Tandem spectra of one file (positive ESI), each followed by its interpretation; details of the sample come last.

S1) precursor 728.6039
tall: [587.5404 [C39H71O3+]	455.3383 [C26H47O6+]	693.5666 [C42H77O7+]	483.3724 [C28H51O6+]]
medium: [337.2728 [C21H37O3+]	523.4755 [C33H63O4+]	392.2897	364.2915	339.2824	616.1849]
Best ion formula, uncertain: C42H82NO8+. (p = 0.79). Eluted at 7.0 min.

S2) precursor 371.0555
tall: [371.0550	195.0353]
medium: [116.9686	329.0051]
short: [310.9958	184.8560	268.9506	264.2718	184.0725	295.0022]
Reads as metal adduct ion. (p = 0.78). Eluted at 7.0 min.

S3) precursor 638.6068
tall: [638.6075 [C40H80NO4+ precursor]]
medium: [283.2636 [C18H35O2+]	311.2953 [C20H39O2+]]
short: [557.4947	636.5916	620.6006 [C40H78NO3+]	603.5423	335.3080	589.5140	339.2868]
Best ion formula, uncertain: C40H80NO4+. This scan alone may not settle the call. (p = 0.88). Eluted at 7.0 min.

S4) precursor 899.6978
tall: [899.6953 [C55H95O9+ precursor]]
medium: [881.6863 [C55H93O8+]	643.4570 [C39H63O7+]]
short: [605.4782 [C37H65O6+]	589.4824 [C37H65O5+]	277.2165 [C18H29O2+]	293.2111 [C18H29O3+]]
Best ion formula, uncertain: C55H95O9+. Another ion of the same compound would help confirm this. (p = 0.77). Eluted at 7.4 min.

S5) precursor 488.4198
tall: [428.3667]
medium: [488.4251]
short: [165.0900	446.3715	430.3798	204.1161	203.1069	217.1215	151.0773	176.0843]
Neutral losses: C3H6 to 446.3715. Ranked ion formulas (unconfirmed): C30H54N3O2+ 0.09. Eluted at 7.4 min.

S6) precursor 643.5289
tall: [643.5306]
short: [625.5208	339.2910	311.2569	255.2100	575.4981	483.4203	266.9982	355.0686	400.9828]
Neutral losses: H2O to 625.5208. Eluted at 7.4 min.

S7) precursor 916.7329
tall: [916.7274 [C55H98NO9+ precursor]]
medium: [881.6888 [C55H93O8+]	899.7014 [C55H95O9+]	643.4585 [C39H63O7+]]
short: [589.4847 [C37H65O5+]	605.4810 [C37H65O6+]	575.5071 [C37H67O4+]	277.2173 [C18H29O2+]	898.7071	309.2798 [C20H37O2+]]
Best ion formula, uncertain: C55H98NO9+. Eluted at 7.4 min.

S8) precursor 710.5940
tall: [710.5898 [C42H80NO7+ precursor]]
medium: [437.3265 [C26H45O5+]	549.4899 [C35H65O4+]	521.4574 [C33H61O4+]]
short: [493.3898 [C30H53O5+]	465.3568 [C28H49O5+]	439.3431 [C26H47O5+]	411.3107 [C24H43O5+]	665.4609	467.3746 [C28H51O5+]]
Best ion formula, uncertain: C42H80NO7+. This scan alone may not settle the call. (p = 0.77). Eluted at 7.5 min.

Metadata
Sample origin: Homo sapiens
This injection: material: white subcutaneous adipose tissue; method: QTOF positive mode
Dataset: Metabolomics Workbench ST000662 - GNPS - Lipidomics of hormone-sensitive lipase variants
MassIVE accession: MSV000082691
